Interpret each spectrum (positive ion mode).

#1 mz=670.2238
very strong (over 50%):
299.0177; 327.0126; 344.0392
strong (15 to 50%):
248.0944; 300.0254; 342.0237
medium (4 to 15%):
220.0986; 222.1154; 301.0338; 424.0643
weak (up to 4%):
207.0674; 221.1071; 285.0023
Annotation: [M+H]+ of C32H40BrN5O6; a weak lead is CC(C)CC1C(=O)N2CCCC2C2(O)OC(NC(=O)C3C=C4c5cccc6[nH]c(Br)c(c56)CC4[N+](C)([O-])C3)(C(C)C)C(=O)N12 or something close to it. Eluted at 5.8 min.
Structure candidates for C32H40BrN5O6 [M+H]+, most likely first: CC(C)CC1C(=O)N2CCCC2C2(O)OC(NC(=O)C3(O)C=C4c5cccc6[nH]c(Br)c(c56)CC4N(C)C3)(C(C)C)C(=O)N12, p=29%; CC(C)CC1C(=O)N2CCCC2C2(O)OC(NC(=O)C3C=C4c5cccc6[nH]c(Br)c(c56)CC4[N+](C)([O-])C3)(C(C)C)C(=O)N12, p=7%; CCC(C)C1C(=O)N2CCCC2C2(O)OC(NC(=O)C3(O)C=C4c5cccc6[nH]c(Br)c(c56)CC4N(C)C3)(C(C)C)C(=O)N12 (in silico), p=4%; something else, p=60%
Fragment ions: 424.0643: C18H21BrN2O5+•; 344.0392: C16H15BrN3O+; 342.0237: C16H13BrN3O+; 327.0126: C16H12BrN2O+; 301.0338: C15H14BrN2+; 299.0177: C15H12BrN2+; 248.0944: C16H12N2O+•

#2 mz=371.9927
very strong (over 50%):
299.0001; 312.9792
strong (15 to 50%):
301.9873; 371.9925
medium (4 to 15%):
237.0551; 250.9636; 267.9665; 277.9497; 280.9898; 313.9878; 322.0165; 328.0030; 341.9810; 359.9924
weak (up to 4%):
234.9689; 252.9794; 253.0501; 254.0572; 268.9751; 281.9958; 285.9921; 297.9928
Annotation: Reads as metal adduct ion. Eluted at 5.6 min.

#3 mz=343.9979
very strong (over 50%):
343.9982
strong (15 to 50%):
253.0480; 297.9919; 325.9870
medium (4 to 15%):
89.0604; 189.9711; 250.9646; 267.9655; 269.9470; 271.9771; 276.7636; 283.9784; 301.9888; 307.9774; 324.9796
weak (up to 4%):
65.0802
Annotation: Reads as inorganic or metal-containing ion. Eluted at 5.6 min.

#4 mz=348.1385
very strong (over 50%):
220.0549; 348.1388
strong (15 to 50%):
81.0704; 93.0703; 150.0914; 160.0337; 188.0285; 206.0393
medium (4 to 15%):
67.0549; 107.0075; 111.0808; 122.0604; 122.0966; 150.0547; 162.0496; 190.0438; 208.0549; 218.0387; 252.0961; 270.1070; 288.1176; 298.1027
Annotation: Ion formula probably C16H25ClNO5+. The selected precursor is its M+2 isotope peak. Eluted at 5.8 min.

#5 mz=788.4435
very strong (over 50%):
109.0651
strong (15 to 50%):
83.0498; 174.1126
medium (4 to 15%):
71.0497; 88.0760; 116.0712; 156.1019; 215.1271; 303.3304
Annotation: [M+H]+ of C39H65NO15; a weak lead is CCCC(=O)OC1C(C)OC(OC2C(C)OC(OC3C(CC=O)CC(C)C(O)C=CCC(C)OC(=O)CC(OC(C)=O)C3OC)C(O)C2N(C)C)CC1(C)O or something close to it. Eluted at 5.7 min.
Fragment ions: 215.1271: C11H19O4+; 174.1126: C8H16NO3+; 156.1019: C8H14NO2+; 116.0712: C5H10NO2+; 109.0651: C7H9O+; 88.0760: C4H10NO+; 83.0498: C5H7O+; 71.0497: C4H7O+

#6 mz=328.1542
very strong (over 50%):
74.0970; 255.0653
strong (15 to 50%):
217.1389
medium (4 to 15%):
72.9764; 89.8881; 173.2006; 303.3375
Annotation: Tentatively CCN(CC)Cc1c(O)ccc2c1OC(=Cc1ccc(C)o1)C2=O (C19H21NO4, [M+H]+). Eluted at 5.7 min.
Structure candidates for C19H21NO4 [M+H]+, most likely first: CCN(CC)Cc1c(O)ccc2c1OC(=Cc1ccc(C)o1)C2=O, p=60%; something else, p=40%
Fragment ions: 255.0653: C15H11O4+ (loss of C4H11N); 74.0970: C4H12N+

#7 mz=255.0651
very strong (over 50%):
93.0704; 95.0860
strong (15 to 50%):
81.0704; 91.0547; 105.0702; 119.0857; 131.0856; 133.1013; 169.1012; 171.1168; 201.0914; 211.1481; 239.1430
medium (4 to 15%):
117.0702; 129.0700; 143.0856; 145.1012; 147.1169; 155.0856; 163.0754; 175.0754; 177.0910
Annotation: Ion formula probably C15H11O4+. Eluted at 5.7 min.

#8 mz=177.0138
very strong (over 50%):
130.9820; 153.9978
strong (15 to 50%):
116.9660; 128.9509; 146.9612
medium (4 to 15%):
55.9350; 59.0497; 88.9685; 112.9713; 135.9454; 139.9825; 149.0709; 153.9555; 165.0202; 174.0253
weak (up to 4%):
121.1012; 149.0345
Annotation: Reads as inorganic or metal-containing ion. Eluted at 5.6 min.

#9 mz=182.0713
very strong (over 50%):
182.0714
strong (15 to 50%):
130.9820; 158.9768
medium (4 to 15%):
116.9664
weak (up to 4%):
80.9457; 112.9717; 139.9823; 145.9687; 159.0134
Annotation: Reads as inorganic or metal-containing ion. Eluted at 5.6 min.

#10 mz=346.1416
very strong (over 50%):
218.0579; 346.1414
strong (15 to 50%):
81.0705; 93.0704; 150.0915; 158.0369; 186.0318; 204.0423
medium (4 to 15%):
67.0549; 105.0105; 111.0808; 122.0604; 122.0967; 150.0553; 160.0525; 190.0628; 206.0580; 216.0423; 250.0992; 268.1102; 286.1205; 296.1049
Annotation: [M+H]+ of C16H24ClNO5; a weak lead is COC(=O)C1(C(O)C2C=CCCC2)NC(=O)C(CCCl)C1(C)O or something close to it. Eluted at 5.8 min.
Structure candidates for C16H24ClNO5 [M+H]+, most likely first: COC(=O)C1(C(O)C2C=CCCC2)NC(=O)C(CCCl)C1(C)O, p=42%; something else, p=58%
Fragment ions: 346.1414: C16H25ClNO5+ (precursor); 296.1049: C15H19ClNO3+ (loss of CH6O2); 286.1205: C14H21ClNO3+ (loss of C2H4O2); 268.1102: C14H19ClNO2+ (loss of C2H6O3); 250.0992: C14H17ClNO+ (loss of C2H8O4); 218.0579: C9H13ClNO3+ (loss of C7H12O2); 216.0423: C9H11ClNO3+ (loss of C7H14O2); 206.0580: C8H13ClNO3+ (loss of C8H12O2); 204.0423: C8H11ClNO3+ (loss of C8H14O2); 190.0628: C8H13ClNO2+ (loss of C8H12O3); 186.0318: C8H9ClNO2+ (loss of C8H16O3); 160.0525: C7H11ClNO+ (loss of C9H14O4); 158.0369: C7H9ClNO+ (loss of C9H16O4); 150.0915: C9H12NO+ (loss of C7H13ClO4); 150.0553: C8H8NO2+ (loss of C8H17ClO3); 122.0967: C8H12N+; 122.0604: C7H8NO+; 111.0808: C7H11O+; 105.0105: C4H6ClO+; 93.0704: C7H9+; 81.0705: C6H9+; 67.0549: C5H7+

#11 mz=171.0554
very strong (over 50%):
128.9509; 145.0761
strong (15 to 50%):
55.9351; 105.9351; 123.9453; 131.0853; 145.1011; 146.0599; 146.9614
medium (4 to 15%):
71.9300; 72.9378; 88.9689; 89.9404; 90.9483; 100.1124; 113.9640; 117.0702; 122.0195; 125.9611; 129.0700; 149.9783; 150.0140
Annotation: No annotation. Eluted at 5.7 min.

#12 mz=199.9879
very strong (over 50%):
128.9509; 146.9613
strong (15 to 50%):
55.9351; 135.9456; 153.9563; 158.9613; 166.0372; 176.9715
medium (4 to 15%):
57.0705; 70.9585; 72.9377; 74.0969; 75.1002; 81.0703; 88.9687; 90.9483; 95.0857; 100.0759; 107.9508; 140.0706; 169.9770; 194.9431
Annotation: Reads as inorganic or metal-containing ion. Eluted at 5.6 min.

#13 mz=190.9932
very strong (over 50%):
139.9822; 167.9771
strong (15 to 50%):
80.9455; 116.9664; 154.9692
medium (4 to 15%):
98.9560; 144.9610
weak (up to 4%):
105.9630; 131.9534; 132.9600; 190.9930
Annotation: Reads as inorganic or metal-containing ion. Eluted at 5.6 min.

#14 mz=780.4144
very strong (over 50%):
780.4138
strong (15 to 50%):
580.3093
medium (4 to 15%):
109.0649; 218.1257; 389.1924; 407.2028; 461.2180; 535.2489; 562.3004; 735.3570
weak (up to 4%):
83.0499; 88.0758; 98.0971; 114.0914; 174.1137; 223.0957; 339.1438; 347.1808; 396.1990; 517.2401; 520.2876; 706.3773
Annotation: [M+Na]+ of C38H63NO14, probably Leucomycin A7, CCC(=O)OC1C(C)OC(OC2C(C)OC(OC3C(CC=O)CC(C)C(O)C=CC=CCC(C)OC(=O)CC(O)C3OC)C(O)C2N(C)C)CC1(C)O. Eluted at 5.5 min.
Structure candidates for C38H63NO14 [M+Na]+, most likely first: Leucomycin A7, CCC(=O)OC1C(C)OC(OC2C(C)OC(OC3C(CC=O)CC(C)C(O)C=CC=CCC(C)OC(=O)CC(O)C3OC)C(O)C2N(C)C)CC1(C)O, p=71%; something else, p=29%
Fragment ions: 780.4138: C38H63NNaO14+ (precursor); 735.3570: C36H56NaO14+ (loss of C2H7N); 706.3773: C35H57NNaO12+ (loss of C3H6O2); 580.3093: C28H47NNaO10+; 520.2876: C26H43NNaO8+; 517.2401: C26H38NaO9+; 461.2180: C25H33O8+; 396.1990: C18H31NNaO7+; 347.1808: C27H23+; 339.1438: C17H23O7+; 114.0914: C6H12NO+; 109.0649: C7H9O+; 98.0971: C6H12N+; 88.0758: C4H10NO+; 83.0499: C5H7O+

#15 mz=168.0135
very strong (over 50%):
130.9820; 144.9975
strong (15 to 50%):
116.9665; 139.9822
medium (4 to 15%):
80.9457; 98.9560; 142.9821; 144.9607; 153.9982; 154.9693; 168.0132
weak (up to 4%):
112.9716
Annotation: Reads as inorganic or metal-containing ion. Eluted at 5.6 min.

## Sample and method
Instrument: Q Exactive HF
Preparation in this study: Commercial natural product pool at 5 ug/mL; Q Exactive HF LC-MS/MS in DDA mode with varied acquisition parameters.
This injection: material: commercial natural products pool; dose: 5 ug/mL; method: DDA, isotope exclusion off
Study: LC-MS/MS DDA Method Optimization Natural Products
Tags: Natural compounds, Parameters, DDA
